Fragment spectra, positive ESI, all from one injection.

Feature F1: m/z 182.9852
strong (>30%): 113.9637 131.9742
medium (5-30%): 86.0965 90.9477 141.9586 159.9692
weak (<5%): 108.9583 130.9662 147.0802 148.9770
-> Reads as inorganic or metal-containing ion. Confidence 0.80. It comes off at 1.7 min.

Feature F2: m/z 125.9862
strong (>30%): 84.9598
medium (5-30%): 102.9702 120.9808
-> Probably not a sample metabolite as such: calcium adduct ion, CaC3H4NO2+. Confidence 0.65. It comes off at 1.5 min.

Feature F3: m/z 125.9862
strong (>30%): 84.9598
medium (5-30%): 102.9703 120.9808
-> Probably not a sample metabolite as such: calcium adduct ion, CaC3H4NO2+. Confidence 0.65. It comes off at 1.6 min.

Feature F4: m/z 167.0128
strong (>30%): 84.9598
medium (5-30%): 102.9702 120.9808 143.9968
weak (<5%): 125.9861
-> Reads as inorganic or metal-containing ion. Confidence 0.80. It comes off at 1.5 min.

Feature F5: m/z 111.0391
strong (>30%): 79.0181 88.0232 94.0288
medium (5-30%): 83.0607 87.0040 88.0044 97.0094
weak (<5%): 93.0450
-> No formula scored well. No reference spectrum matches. It comes off at 1.5 min.

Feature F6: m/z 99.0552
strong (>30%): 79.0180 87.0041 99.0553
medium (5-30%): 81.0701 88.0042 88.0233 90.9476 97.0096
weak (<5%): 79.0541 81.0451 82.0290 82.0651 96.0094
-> Composition C4H7N2O+; not identified further. A better scan would help confirm this. It comes off at 1.5 min.

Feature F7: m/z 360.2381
strong (>30%): 116.1070 [C6H14NO+] 123.1169 [C9H15+] 208.0971 216.1231 [C10H18NO4+] 360.2382 [C18H34NO6+ (precursor)]
medium (5-30%): 76.0758 [C3H10NO+] 81.0700 [C6H9+] 84.0810 [C5H10N+] 86.0966 [C5H12N+] 123.0438 [C7H7O2+] 132.1019 [C6H14NO2+] 142.1227 [C8H16NO+] 145.0491 [C6H9O4+] 159.0654 [C7H11O4+] 176.0916 [C7H14NO4+] 183.1138 191.0703 [C11H11O3+] 201.1229
weak (<5%): 84.0440 85.0646 99.0439 101.0234 102.0550 102.0910 163.0760 190.0856
-> Tentative composition C18H34NO6+. Confidence 0.56. It comes off at 1.7 min.

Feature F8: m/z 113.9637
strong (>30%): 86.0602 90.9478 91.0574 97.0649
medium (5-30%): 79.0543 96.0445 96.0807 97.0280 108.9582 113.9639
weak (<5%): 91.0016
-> No formula scored well. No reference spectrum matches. It comes off at 1.7 min.

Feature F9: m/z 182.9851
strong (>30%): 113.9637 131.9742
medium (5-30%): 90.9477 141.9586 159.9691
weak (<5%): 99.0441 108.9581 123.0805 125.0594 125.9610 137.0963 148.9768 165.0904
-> Reads as inorganic or metal-containing ion. Confidence 0.80. It comes off at 1.5 min.

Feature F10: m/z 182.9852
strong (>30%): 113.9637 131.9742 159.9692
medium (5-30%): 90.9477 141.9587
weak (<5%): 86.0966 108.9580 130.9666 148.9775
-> Reads as inorganic or metal-containing ion. Confidence 0.80. It comes off at 1.6 min.

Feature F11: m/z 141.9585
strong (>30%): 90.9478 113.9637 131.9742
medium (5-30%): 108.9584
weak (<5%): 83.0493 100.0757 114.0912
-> Probably not a sample metabolite as such: iron adduct ion, FeC3H4NO2+. Confidence 0.97. It comes off at 1.6 min.

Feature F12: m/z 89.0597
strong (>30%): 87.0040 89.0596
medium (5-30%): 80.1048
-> Composition C4H9O2+; not identified further. A better scan would help confirm this. It comes off at 1.5 min.

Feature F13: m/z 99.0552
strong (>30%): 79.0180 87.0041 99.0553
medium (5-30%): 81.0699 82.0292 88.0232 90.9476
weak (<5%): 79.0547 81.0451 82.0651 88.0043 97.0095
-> Composition C4H7N2O+; not identified further. A better scan would help confirm this. Some main peaks are unassigned, so the spectrum may be mixed. It comes off at 1.6 min.

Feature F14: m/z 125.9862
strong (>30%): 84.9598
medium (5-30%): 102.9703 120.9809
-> Probably not a sample metabolite as such: calcium adduct ion, CaC3H4NO2+. Confidence 0.65. It comes off at 1.7 min.

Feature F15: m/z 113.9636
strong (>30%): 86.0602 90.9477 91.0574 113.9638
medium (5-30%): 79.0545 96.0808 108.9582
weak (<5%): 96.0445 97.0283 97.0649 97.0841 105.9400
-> No formula scored well. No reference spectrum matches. It comes off at 1.5 min.

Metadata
Species: Homo sapiens
Mass spectrometer: Q Exactive
Clinical group: no disease reported
Extract: methanol-water (1:1)
Method: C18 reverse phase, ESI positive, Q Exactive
Material: tooth powder
Project: phase2 1000 teeth
